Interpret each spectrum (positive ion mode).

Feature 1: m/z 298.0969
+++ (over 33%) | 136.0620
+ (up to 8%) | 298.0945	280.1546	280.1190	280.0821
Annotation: Low-mass fragments fit 136.0620 C5H6N5+. Eluted at 2.5 min.

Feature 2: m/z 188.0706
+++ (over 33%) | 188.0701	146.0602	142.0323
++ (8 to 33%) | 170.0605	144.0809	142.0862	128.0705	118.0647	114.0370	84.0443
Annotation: Low-mass fragments fit 144.0809 C10H10N+, 118.0647 C8H8N+. Eluted at 2.6 min.

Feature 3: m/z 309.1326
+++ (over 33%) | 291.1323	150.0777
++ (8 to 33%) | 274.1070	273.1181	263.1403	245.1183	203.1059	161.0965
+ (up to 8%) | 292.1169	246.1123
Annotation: Low-mass fragments fit 150.0777 C6H8N5+. Eluted at 3.7 min.

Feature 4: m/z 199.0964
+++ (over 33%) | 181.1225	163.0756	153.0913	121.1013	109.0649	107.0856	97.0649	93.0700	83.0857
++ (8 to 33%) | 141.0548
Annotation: Low-mass fragments fit 141.0548 C7H9O3+, 109.0649 C7H9O+, 107.0856 C8H11+, 97.0649 C6H9O+, 93.0700 C7H9+, 83.0857 C6H11+. Eluted at 4.7 min.

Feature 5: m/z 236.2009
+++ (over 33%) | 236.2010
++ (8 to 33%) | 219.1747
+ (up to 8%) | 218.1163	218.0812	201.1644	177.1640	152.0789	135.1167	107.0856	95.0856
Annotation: Low-mass fragments fit 135.1167 C10H15+, 107.0856 C8H11+, 95.0856 C7H11+. Eluted at 5.8 min.

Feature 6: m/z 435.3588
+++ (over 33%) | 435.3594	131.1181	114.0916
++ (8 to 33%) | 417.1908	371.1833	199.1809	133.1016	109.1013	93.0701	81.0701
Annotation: Low-mass fragments fit 131.1181 C6H15N2O+, 114.0916 C6H12NO+, 109.1013 C8H13+, 93.0701 C7H9+, 81.0701 C6H9+. Eluted at 6.6 min.

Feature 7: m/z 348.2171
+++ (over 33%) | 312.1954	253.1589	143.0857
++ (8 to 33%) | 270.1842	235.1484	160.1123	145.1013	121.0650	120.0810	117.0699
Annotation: Low-mass fragments fit 160.1123 C11H14N+, 143.0857 C11H11+, 121.0650 C8H9O+, 120.0810 C8H10N+, 117.0699 C9H9+. Eluted at 7.2 min.

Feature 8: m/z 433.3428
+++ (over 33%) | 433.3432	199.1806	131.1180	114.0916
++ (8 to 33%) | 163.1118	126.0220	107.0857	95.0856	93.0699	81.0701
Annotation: Low-mass fragments fit 163.1118 C11H15O+, 131.1180 C6H15N2O+, 114.0916 C6H12NO+, 107.0857 C8H11+, 95.0856 C7H11+, 93.0699 C7H9+, 81.0701 C6H9+. Eluted at 7.8 min.

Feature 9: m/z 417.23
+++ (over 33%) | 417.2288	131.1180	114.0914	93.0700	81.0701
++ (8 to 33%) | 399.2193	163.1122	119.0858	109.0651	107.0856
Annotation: Low-mass fragments fit 163.1122 C11H15O+, 131.1180 C6H15N2O+, 119.0858 C9H11+, 114.0914 C6H12NO+, 109.0651 C7H9O+, 107.0856 C8H11+, 93.0700 C7H9+, 81.0701 C6H9+. Eluted at 8.4 min.

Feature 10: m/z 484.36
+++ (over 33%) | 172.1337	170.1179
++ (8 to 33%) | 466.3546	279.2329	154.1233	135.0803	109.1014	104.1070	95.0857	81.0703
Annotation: Low-mass fragments fit 172.1337 C9H18NO2+, 170.1179 C9H16NO2+, 154.1233 C9H16NO+, 135.0803 C9H11O+, 109.1014 C8H13+, 104.1070 C5H14NO+, 95.0857 C7H11+, 81.0703 C6H9+. Eluted at 9.9 min.

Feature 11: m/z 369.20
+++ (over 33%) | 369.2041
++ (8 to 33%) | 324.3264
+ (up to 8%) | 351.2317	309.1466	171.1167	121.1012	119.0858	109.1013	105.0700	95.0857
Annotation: Low-mass fragments fit 171.1167 C13H15+, 119.0858 C9H11+, 109.1013 C8H13+, 105.0700 C8H9+, 95.0857 C7H11+. Eluted at 10.3 min.

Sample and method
Source given for the study: environmental samples
Instrument: Q Exactive
Latitude and longitude as deposited: 34.85 N, 121.53 W
Extract: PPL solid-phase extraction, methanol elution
Material: seawater dissolved organic matter
Method: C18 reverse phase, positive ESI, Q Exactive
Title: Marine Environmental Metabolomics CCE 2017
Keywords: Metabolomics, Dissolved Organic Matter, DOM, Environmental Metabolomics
